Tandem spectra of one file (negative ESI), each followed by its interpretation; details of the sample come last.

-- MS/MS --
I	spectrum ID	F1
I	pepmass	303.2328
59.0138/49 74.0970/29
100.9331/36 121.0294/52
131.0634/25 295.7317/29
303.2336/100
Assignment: The ion is C20H31O2-. This scan alone may not settle the call. The spectrum may be mixed. Eluted at 1370 s. Collision energy 30.

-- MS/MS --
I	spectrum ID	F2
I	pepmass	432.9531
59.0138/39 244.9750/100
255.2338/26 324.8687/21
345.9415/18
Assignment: Reads as inorganic or metal-containing ion. This scan alone may not settle the call. Eluted at 1370 s. Collision energy 30.

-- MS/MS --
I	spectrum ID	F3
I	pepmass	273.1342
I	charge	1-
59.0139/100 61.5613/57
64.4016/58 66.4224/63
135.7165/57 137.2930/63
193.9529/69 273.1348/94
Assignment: Ion formula probably C13H21O6-. This scan alone may not settle the call. Some main peaks are unassigned, so the spectrum may be mixed. Eluted at 1371 s. Collision energy 30.

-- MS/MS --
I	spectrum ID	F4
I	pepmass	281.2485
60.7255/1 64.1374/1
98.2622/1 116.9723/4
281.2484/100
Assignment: Ion formula probably C18H33O2-. This scan alone may not settle the call. Eluted at 1373 s. Collision energy 30.

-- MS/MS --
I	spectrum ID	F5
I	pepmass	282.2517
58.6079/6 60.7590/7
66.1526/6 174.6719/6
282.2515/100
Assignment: Ion formula probably C18H33O2-. What was isolated is the M+1 isotope of that ion. Eluted at 1373 s. Collision energy 30.

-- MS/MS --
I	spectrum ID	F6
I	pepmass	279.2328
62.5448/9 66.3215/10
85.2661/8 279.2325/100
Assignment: The ion is C18H31O2-. This scan alone may not settle the call. Eluted at 1374 s. Collision energy 30.

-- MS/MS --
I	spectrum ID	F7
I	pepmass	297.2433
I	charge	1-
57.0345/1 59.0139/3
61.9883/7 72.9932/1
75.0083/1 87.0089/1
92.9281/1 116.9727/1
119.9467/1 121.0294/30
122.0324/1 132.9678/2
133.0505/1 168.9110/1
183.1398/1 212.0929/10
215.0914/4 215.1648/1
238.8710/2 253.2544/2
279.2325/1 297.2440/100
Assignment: The ion is C18H33O3-. The spectrum may be mixed. Eluted at 1375 s. Collision energy 30.

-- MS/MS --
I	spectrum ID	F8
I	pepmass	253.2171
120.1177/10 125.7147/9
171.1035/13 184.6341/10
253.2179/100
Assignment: Ion formula probably C16H29O2-. This scan alone may not settle the call. Eluted at 1375 s. Collision energy 30.

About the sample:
Source: Caenorhabditis elegans
Acquired on: Thermo Orbitrap ID-X Tribrid
Sample: time: day 1 adult; material: whole worms (day 1 adults); method: negative mode lipidomics, C18; medium: NGM plates with OP50, 51 mM NaCl; genotype: wild type; sample source: C.Elegans tissue
Project: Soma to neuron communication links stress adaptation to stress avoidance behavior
